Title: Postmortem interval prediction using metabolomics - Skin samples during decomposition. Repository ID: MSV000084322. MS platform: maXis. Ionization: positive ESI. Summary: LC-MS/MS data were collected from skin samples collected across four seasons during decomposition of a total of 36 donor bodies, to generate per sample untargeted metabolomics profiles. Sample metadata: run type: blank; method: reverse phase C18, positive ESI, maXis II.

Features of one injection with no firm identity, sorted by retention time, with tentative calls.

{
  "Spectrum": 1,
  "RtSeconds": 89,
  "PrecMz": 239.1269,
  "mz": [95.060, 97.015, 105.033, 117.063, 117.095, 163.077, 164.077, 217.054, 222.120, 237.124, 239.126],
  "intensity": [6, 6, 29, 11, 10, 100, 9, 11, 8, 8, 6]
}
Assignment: Likely formula C13H18O4 ([M+H]+, ion C13H19O4+). Likely class: Benzene and substituted derivatives. This scan alone may not settle the call. Confidence 0.93.
Annotated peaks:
m/z 105.033 C7H5O+ loss of C6H14O3
m/z 163.077 C10H11O2+ loss of C3H8O2
Chance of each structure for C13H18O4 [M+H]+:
1-(2-hydroxypropoxy)propan-2-yl benzoate, CC(O)COCC(C)OC(=O)c1ccccc1 17%
1-(1-hydroxypropan-2-yloxy)propan-2-yl benzoate, CC(CO)OCC(C)OC(=O)c1ccccc1 8%
2-(2-hydroxypropoxy)propyl benzoate, CC(O)COC(C)COC(=O)c1ccccc1 8%
3-(3-hydroxypropoxy)propyl benzoate, O=C(OCCCOCCCO)c1ccccc1 5%
2-(1-hydroxypropan-2-yloxy)propyl benzoate, CC(CO)OC(C)COC(=O)c1ccccc1 4%
none of these 58%

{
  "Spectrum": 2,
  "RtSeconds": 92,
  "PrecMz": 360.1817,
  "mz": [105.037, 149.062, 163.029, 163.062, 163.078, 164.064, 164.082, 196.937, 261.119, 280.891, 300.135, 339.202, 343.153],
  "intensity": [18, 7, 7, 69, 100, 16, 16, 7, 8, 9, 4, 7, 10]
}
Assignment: The ion is C20H26NO5+. This scan alone may not settle the call. Some main peaks are unassigned, so the spectrum may be mixed.

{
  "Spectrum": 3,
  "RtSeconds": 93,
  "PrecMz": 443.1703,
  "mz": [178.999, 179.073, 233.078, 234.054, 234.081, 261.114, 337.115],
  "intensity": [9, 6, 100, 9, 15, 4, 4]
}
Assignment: The ion is C22H28NaO8+. This scan alone may not settle the call. Confidence 0.92.
Annotated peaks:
m/z 233.078 C11H14NaO4+
m/z 261.114 C15H17O4+ loss of C7H11NaO4

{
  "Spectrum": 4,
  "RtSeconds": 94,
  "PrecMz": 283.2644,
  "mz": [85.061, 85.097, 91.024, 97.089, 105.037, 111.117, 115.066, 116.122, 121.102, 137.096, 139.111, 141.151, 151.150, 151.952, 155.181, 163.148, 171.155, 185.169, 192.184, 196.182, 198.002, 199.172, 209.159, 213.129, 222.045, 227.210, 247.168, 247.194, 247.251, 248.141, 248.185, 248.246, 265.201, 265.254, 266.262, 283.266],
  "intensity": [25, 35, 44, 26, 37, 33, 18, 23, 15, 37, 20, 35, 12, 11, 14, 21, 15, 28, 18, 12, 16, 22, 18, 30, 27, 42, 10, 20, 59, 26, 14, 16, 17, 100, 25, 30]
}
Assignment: The ion is C18H35O2+. This scan alone may not settle the call. Some main peaks are unassigned, so the spectrum may be mixed.

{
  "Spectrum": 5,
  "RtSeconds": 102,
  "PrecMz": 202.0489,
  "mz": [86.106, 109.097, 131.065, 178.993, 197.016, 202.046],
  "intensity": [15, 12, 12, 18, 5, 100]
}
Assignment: Ion formula probably C9H9NNaO3+. Another ion of the same compound would help confirm this.

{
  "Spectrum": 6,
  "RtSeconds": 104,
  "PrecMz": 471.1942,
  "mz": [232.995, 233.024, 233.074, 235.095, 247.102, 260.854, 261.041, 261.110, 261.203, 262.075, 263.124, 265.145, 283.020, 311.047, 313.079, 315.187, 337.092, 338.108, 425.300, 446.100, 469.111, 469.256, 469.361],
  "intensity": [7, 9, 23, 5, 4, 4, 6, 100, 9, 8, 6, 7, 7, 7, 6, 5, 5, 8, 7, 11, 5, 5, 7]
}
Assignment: Likely formula C24H32O8 ([M+Na]+, ion C24H32NaO8+). This scan alone may not settle the call. Confidence 0.73.
Annotated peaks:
m/z 261.041 C13H9O6+
m/z 263.124 C13H20NaO4+
m/z 265.145 C15H21O4+
m/z 283.020 C13H8NaO6+ loss of C11H24O2

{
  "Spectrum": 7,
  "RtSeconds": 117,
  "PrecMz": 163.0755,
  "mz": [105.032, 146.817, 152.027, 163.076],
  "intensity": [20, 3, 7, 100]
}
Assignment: Likely formula C10H10O2 ([M+H]+, ion C10H11O2+). Confidence 0.85.
Annotated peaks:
m/z 105.032 C7H5O+ loss of C3H6O
m/z 163.076 precursor
Chance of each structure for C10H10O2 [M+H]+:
Benzoylacetone, CC(=O)CC(=O)c1ccccc1 30%
Allyl benzoate, C=CCOC(=O)c1ccccc1 11%
1-(7-methoxycyclohepta-1,3,4,6-tetraen-1-yl)ethanone, COC1=CC=C=CC=C1C(C)=O 6%
none of these 53%

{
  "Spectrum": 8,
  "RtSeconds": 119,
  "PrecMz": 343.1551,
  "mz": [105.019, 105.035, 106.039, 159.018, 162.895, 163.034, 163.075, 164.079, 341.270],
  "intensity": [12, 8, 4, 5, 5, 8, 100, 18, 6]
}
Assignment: [M+H]+ of C20H22O5; best candidate, uncertain: Di(propylene glycol) dibenzoate, CC(COCC(C)OC(=O)c1ccccc1)OC(=O)c1ccccc1. This scan alone may not settle the call. Confidence 0.61.
Annotated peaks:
m/z 105.019 C3H5O4+
m/z 105.035 C7H5O+
m/z 163.075 C10H11O2+ loss of C10H12O3
Chance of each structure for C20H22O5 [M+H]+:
Di(propylene glycol) dibenzoate, CC(COCC(C)OC(=O)c1ccccc1)OC(=O)c1ccccc1 61%
3-(3-benzoyloxypropoxy)propyl benzoate, O=C(OCCCOCCCOC(=O)c1ccccc1)c1ccccc1 9%
2-(2-benzoyloxypropoxy)propyl benzoate, CC(COC(=O)c1ccccc1)OCC(C)OC(=O)c1ccccc1 6%
none of these 24%

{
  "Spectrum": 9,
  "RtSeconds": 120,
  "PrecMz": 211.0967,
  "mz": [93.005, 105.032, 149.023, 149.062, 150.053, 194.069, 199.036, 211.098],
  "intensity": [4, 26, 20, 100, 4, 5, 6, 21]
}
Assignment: The ion is C11H15O4+. This scan alone may not settle the call. Some main peaks are unassigned, so the spectrum may be mixed.

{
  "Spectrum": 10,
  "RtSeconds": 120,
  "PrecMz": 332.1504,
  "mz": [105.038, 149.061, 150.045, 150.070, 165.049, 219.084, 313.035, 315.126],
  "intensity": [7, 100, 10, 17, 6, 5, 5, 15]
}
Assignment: Ion formula probably C18H22NO5+. This scan alone may not settle the call. Confidence 0.87.
Annotated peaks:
m/z 149.061 C9H9O2+ loss of C9H13NO3
m/z 315.126 C18H19O5+ loss of NH3

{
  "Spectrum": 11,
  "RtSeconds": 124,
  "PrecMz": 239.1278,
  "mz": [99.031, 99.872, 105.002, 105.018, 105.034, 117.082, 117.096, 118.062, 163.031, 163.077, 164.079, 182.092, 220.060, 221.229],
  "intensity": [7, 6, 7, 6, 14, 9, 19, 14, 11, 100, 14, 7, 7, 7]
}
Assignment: Likely formula C13H18O4 ([M+H]+, ion C13H19O4+). This scan alone may not settle the call. Confidence 0.93.
Annotated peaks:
m/z 105.018 C3H5O4+ loss of C10H14
m/z 105.034 C7H5O+ loss of C6H14O3
m/z 163.077 C10H11O2+ loss of C3H8O2
Chance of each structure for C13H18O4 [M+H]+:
1-(2-hydroxypropoxy)propan-2-yl benzoate, CC(O)COCC(C)OC(=O)c1ccccc1 17%
1-(1-hydroxypropan-2-yloxy)propan-2-yl benzoate, CC(CO)OCC(C)OC(=O)c1ccccc1 8%
2-(2-hydroxypropoxy)propyl benzoate, CC(O)COC(C)COC(=O)c1ccccc1 8%
3-(3-hydroxypropoxy)propyl benzoate, O=C(OCCCOCCCO)c1ccccc1 5%
2-(1-hydroxypropan-2-yloxy)propyl benzoate, CC(CO)OC(C)COC(=O)c1ccccc1 4%
none of these 58%

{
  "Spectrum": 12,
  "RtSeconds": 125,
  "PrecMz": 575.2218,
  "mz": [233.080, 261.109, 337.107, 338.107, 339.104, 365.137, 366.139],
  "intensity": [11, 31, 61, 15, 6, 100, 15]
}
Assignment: Likely formula C31H36O9 ([M+Na]+, ion C31H36NaO9+). Confidence 0.77.
Annotated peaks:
m/z 261.109 C13H18NaO4+
m/z 339.104 C14H20NaO8+

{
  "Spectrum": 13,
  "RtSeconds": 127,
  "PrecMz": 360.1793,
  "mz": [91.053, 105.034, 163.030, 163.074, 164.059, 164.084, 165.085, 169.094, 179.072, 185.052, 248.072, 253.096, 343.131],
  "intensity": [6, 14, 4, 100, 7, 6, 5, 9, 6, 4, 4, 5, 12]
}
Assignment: [M+NH4]+ of C20H22O5; a weak lead is Di(propylene glycol) dibenzoate, CC(COCC(C)OC(=O)c1ccccc1)OC(=O)c1ccccc1 or something close to it. This scan alone may not settle the call. Confidence 0.60.
Annotated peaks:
m/z 91.053 C7H7+
m/z 105.034 C7H5O+
m/z 163.074 C10H11O2+ loss of C10H15NO3
Chance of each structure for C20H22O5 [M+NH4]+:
Di(propylene glycol) dibenzoate, CC(COCC(C)OC(=O)c1ccccc1)OC(=O)c1ccccc1 26%
2-(2-benzoyloxypropoxy)propyl benzoate, CC(COC(=O)c1ccccc1)OCC(C)OC(=O)c1ccccc1 9%
2-(1-benzoyloxypropan-2-yloxy)propyl benzoate, CC(COC(=O)c1ccccc1)OC(C)COC(=O)c1ccccc1 8%
3-(3-benzoyloxypropoxy)propyl benzoate, O=C(OCCCOCCCOC(=O)c1ccccc1)c1ccccc1 6%
none of these 51%

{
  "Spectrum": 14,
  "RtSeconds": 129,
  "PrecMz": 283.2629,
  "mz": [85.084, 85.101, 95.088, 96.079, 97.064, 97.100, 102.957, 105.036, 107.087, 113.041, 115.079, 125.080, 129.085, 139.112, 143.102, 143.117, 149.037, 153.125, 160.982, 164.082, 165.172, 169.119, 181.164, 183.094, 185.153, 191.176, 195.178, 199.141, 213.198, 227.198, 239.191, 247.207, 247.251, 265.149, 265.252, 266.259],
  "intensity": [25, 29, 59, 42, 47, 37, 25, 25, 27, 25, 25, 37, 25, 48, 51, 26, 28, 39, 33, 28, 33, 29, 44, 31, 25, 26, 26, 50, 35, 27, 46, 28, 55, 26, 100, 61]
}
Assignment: Likely formula C18H34O2 ([M+H]+, ion C18H35O2+). Some main peaks are unassigned, so the spectrum may be mixed.

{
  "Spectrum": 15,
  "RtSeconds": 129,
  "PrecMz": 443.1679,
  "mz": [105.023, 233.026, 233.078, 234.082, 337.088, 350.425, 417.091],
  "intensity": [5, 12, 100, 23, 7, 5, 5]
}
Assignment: The ion is C22H28NaO8+. This scan alone may not settle the call. Confidence 0.94.
Annotated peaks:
m/z 233.026 C6H10NaO8+
m/z 233.078 C11H14NaO4+

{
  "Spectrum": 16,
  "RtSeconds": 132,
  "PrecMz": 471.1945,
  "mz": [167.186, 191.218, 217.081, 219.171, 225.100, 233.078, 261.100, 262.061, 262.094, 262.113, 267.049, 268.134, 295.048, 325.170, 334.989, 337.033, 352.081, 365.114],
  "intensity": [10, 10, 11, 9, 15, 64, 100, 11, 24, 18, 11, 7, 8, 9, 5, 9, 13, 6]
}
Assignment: Likely formula C24H32O8 ([M+Na]+, ion C24H32NaO8+). This scan alone may not settle the call. Confidence 0.75.
Annotated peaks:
m/z 219.171 C13H24NaO+
m/z 233.078 C11H14NaO4+
m/z 261.100 C11H17O7+
m/z 295.048 C13H11O8+ loss of C11H21Na
